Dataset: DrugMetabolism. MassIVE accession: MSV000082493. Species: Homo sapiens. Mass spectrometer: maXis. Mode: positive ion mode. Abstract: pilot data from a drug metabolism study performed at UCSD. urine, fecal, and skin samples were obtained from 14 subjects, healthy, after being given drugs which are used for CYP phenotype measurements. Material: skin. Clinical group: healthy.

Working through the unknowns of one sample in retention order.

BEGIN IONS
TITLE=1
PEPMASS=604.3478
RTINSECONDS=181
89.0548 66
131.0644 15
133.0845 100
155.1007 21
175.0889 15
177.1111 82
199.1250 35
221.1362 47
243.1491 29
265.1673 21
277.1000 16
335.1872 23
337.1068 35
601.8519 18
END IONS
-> Not annotated.

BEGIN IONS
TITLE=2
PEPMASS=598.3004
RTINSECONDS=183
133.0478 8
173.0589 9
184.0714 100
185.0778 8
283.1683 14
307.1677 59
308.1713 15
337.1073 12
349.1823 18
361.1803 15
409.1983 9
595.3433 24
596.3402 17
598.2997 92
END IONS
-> Ranked ion formulas (unconfirmed): C33H44NO9+ 0.18.

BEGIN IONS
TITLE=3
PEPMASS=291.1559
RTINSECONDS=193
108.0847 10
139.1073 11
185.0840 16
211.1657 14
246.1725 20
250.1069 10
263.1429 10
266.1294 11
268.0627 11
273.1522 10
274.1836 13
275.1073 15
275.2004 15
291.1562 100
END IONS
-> Tentative composition C15H24NaO4+. This ion alone may not settle the call.
